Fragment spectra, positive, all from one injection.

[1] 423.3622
[320.2966,100] <C21H38NO+>
[406.1916,55]
[423.3563,37] <C25H47N2O3+ (precursor)>
[321.3001,34]
[388.1805,29]
[402.0362,10]
[202.0975,7]
[389.1814,7]
[290.9099,6]
[119.0852,6] <C9H11+>
[299.9088,6]
[140.1113,6]
[351.8755,5]
[101.0937,5]
Result: Best ion formula, uncertain: C25H47N2O3+. This scan alone may not settle the call. Estimated probability 0.72. Eluted at 5.6 min.
Chance of each structure for C25H46N2O3 [M+H]+: CCCCCC=CCC=CCCCCCCCC(=O)NCCC[N+](C)(C)CC(=O)[O-] (0.28); not listed (0.72)

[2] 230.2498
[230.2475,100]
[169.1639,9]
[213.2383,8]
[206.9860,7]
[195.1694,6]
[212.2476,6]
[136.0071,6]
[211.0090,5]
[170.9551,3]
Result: Best ion formula, uncertain: C14H32NO+. This scan alone may not settle the call. Eluted at 5.0 min.

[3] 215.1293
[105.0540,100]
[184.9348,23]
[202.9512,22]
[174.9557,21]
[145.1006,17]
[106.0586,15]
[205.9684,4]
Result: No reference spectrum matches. Ranked ion formulas (unconfirmed): C11H19O4+, score 0.20. Low-mass fragments fit 105.0540 C4H9O3+. Eluted at 4.7 min.

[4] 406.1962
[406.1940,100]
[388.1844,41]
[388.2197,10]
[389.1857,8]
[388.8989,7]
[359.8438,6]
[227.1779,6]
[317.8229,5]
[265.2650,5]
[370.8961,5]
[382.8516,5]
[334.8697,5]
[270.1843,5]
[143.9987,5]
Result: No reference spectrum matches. Ranked ion formulas (unconfirmed): C20H28N3O6+, score 0.35. Mass differences fit H2O to 388.1844. Eluted at 5.6 min.

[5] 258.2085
[76.0391,100] <C2H6NO2+>
[183.1759,68] <C12H23O+ (C2H5NO2 lost)>
[258.2112,43]
[222.9325,35]
[184.1875,27]
[97.1024,25] <C7H13+>
[254.9601,24]
[77.0397,24]
[240.2025,22]
[99.1179,22] <C7H15+>
[89.0503,21]
[241.9991,18]
[181.9174,17]
[239.2373,17]
Result: C14H28NO3+; most likely C14H27NO3 as [M+H]+. No structure assigned. Likely class: Carboxylic acids and derivatives. Estimated probability 0.76. Eluted at 5.4 min.
Chance of each structure for C14H27NO3 [M+H]+: N-Lauroylglycine, CCCCCCCCCCCC(=O)NCC(=O)O (0.26); not listed (0.74)

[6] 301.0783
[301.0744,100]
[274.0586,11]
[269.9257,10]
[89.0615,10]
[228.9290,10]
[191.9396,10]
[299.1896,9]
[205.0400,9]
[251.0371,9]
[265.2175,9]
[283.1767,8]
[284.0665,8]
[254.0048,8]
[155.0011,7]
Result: Best ion formula, uncertain: C18H15NaOP+. Another ion of the same compound would help confirm this. Eluted at 4.5 min.

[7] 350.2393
[140.0381,100] <C3H10NO3S+>
[350.2367,63] <C17H36NO4S+ (precursor)>
[272.8857,8]
[245.8714,5]
[203.1128,5]
[313.8849,5]
[336.8862,5]
[315.9608,4]
[109.0989,4]
[290.1705,4]
[337.1451,4]
[243.8670,4]
[314.8409,4]
[311.9702,4]
Result: Tentatively 2-[methyl(tetradecanoyl)amino]ethanesulfonic acid, CCCCCCCCCCCCCC(=O)N(C)CCS(=O)(=O)O or a related isomer (C17H35NO4S, [M+H]+). Likely class: Fatty Acyls. This scan alone may not settle the call. Estimated probability 0.64. Eluted at 5.7 min.
Chance of each structure for C17H35NO4S [M+H]+: 2-[methyl(tetradecanoyl)amino]ethanesulfonic acid, CCCCCCCCCCCCCC(=O)N(C)CCS(=O)(=O)O (0.64); not listed (0.36)

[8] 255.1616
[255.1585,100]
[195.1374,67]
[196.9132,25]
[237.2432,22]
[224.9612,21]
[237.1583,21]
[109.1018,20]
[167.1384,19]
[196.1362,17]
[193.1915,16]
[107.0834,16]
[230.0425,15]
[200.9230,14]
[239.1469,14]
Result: Best ion formula, uncertain: C14H23O4+. This scan alone may not settle the call. Eluted at 4.5 min.

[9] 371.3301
[268.2639,100] <C17H34NO+>
[371.3289,25] <C21H43N2O3+ (precursor)>
[269.2660,18]
Result: Best ion formula, uncertain: C21H43N2O3+. Estimated probability 0.77. Eluted at 5.2 min.

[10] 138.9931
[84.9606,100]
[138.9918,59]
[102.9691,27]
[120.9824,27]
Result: Likely inorganic or metal-containing ion. This scan alone may not settle the call. Estimated probability 0.55. Eluted at 5.0 min.

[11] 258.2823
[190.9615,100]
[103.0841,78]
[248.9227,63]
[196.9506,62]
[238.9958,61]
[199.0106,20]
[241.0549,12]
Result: Best ion formula, uncertain: C16H36NO+. This scan alone may not settle the call. Eluted at 5.6 min.

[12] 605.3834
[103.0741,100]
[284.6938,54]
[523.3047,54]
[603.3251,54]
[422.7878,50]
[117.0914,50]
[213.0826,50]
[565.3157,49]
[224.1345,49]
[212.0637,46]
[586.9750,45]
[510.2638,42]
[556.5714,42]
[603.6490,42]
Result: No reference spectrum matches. No confident formula. Eluted at 4.9 min.

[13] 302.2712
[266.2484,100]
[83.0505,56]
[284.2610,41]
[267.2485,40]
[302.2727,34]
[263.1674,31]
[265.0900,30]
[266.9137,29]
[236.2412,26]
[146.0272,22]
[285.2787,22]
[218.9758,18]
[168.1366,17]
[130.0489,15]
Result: Best ion formula, uncertain: C17H36NO3+. This scan alone may not settle the call. Eluted at 4.6 min.

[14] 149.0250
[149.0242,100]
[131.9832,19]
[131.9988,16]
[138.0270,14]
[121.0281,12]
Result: Best ion formula, uncertain: C8H5O3+. Possibly formed in the source. Eluted at 4.7 min.

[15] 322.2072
[140.0378,100] <C3H10NO3S+>
[322.2036,22] <C15H32NO4S+ (precursor)>
[141.0382,16]
[142.0318,15] <C6H8NOS+>
[243.9312,6]
[122.0663,6]
[261.1622,5]
[183.1714,5]
[140.0711,5] <C7H10NO2+>
[158.0498,5]
[101.0570,4]
[240.2309,4]
[243.1456,4]
Result: Likely 2-[dodecanoyl(methyl)amino]ethanesulfonic acid, CCCCCCCCCCCC(=O)N(C)CCS(=O)(=O)O or a close isomer (C15H31NO4S, [M+H]+). Estimated probability 0.75. Eluted at 4.9 min.
Chance of each structure for C15H31NO4S [M+H]+: 2-[dodecanoyl(methyl)amino]ethanesulfonic acid, CCCCCCCCCCCC(=O)N(C)CCS(=O)(=O)O (0.75); not listed (0.25)

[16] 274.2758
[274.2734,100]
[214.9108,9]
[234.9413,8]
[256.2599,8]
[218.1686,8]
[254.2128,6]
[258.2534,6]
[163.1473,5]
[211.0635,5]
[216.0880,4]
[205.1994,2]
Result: Best ion formula, uncertain: C16H36NO2+. This scan alone may not settle the call. Eluted at 4.7 min.

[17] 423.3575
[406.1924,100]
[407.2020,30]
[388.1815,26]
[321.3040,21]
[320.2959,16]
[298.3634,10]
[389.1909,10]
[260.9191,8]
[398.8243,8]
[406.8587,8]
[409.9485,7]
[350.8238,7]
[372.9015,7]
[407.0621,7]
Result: Best ion formula, uncertain: C25H47N2O3+. This scan alone may not settle the call. Much of the strong signal is not assigned to this ion. Eluted at 5.7 min.

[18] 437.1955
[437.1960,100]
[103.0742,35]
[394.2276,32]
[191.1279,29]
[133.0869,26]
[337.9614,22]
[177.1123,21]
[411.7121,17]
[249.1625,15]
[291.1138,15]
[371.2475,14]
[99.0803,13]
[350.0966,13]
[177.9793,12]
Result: Best ion formula, uncertain: C24H30NaO6+. Another ion of the same compound would help confirm this. Eluted at 5.2 min.

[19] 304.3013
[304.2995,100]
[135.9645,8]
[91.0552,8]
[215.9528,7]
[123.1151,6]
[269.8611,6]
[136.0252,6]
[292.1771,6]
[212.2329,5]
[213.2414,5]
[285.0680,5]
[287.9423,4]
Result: Best ion formula, uncertain: C21H38N+. Eluted at 5.7 min.

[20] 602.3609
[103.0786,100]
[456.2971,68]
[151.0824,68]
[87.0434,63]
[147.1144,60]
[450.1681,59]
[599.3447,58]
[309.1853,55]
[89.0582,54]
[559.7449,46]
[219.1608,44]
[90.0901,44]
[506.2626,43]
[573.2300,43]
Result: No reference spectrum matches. No confident formula. Low-mass fragments fit 90.0901 C4H12NO+, 89.0582 C4H9O2+, 87.0434 C4H7O2+. Often a marker: 89.0582 (polyethylene glycol unit); isomers are possible. Eluted at 4.6 min.

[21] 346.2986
[346.2954,100] <C19H40NO4+ (precursor)>
[134.0809,15] <C5H12NO3+>
[88.0752,4] <C4H10NO+>
[284.2567,2] <C17H34NO2+ (C2H6O2 lost)>
[162.0192,2]
[344.1875,2]
[135.0880,1]
[256.2583,1]
[285.2617,1]
[270.2052,1]
[238.2534,1] <C16H32N+>
[305.9339,1]
[268.9720,1]
[314.8494,1]
Result: Best ion formula, uncertain: C19H40NO4+. This scan alone may not settle the call. Estimated probability 0.55. Eluted at 5.0 min.

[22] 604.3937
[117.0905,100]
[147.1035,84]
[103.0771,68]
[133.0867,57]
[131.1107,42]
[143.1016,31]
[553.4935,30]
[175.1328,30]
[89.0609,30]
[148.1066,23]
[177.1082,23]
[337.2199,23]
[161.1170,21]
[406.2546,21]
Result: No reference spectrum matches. No confident formula. Low-mass fragments fit 103.0771 C5H11O2+, 89.0609 C4H9O2+. Often a marker: 89.0609 (polyethylene glycol unit); isomers are possible. Eluted at 5.5 min.

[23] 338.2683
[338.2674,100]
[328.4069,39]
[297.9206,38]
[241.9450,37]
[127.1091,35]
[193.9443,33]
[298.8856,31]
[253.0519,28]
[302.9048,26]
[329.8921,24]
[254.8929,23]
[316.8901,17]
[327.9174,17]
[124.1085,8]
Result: Best ion formula, uncertain: C18H37NNaO3+. Another ion of the same compound would help confirm this. Much of the strong signal is not assigned to this ion. Eluted at 4.8 min.

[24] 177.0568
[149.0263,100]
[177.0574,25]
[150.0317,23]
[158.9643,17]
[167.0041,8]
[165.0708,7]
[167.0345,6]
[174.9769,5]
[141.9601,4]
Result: Composition C10H9O3+; not identified further. This scan alone may not settle the call. Much of the strong signal is not assigned to this ion. Eluted at 4.7 min.

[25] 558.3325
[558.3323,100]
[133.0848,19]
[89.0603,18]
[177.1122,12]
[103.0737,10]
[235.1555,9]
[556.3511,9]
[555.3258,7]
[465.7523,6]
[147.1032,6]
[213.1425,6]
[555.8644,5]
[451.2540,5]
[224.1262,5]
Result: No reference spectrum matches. No confident formula. Low-mass fragments fit 89.0603 C4H9O2+. Often a marker: 89.0603 (polyethylene glycol unit); isomers are possible. Eluted at 4.5 min.

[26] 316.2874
[280.2653,100] <C18H34NO+ (2 H2O lost)>
[298.2740,35] <C18H36NO2+ (H2O lost)>
[316.2860,30] <C18H38NO3+ (precursor)>
[281.2679,19]
[197.1904,14] <C13H25O+>
[250.2554,12] <C17H32N+ (CH6O3 lost)>
[95.0872,8] <C7H11+>
[278.2495,7]
[214.2170,6] <C13H28NO+>
[262.2517,6] <C18H32N+ (3 H2O lost)>
[248.2417,5]
[202.1044,5]
[149.0636,5]
[230.9293,4]
Result: C18H38NO3+; most likely C18H37NO3 as [M+H]+. No structure assigned. Estimated probability 0.78. Eluted at 4.8 min.

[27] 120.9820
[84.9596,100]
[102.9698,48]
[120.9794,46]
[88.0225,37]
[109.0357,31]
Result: Likely inorganic or metal-containing ion. This scan alone may not settle the call. Estimated probability 0.76. Eluted at 4.8 min.

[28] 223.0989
[177.0553,100] <C10H9O3+ (C2H6O lost)>
[149.0236,62] <C8H5O3+ (C4H10O lost)>
[178.0573,12]
[150.0251,8]
[167.0341,5] <C8H7O4+ (C4H8 lost)>
[149.0781,4]
[166.9257,3]
[163.9628,3]
Result: [M+H]+ of C12H14O4; best candidate, uncertain: Diethyl phthalate, CCOC(=O)c1ccccc1C(=O)OCC. This scan alone may not settle the call. Estimated probability 0.59. Eluted at 4.7 min.
Chance of each structure for C12H14O4 [M+H]+: Diethyl phthalate, CCOC(=O)c1ccccc1C(=O)OCC (0.59); not listed (0.41)

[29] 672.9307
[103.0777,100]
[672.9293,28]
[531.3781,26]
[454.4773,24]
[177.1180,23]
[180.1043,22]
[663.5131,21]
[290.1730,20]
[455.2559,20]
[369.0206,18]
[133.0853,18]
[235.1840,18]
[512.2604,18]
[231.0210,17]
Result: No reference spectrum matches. No confident formula. Eluted at 4.7 min.

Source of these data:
Organism: Homo sapiens
Mass spectrometer: maXis
This injection: method: C18 reverse phase, ESI positive, maXis; extract: ethanol-water 1:1; material: facial skin swab; clinical group: healthy
Title: Shiseido skin samples
Tags: skin, beauty products
Accession: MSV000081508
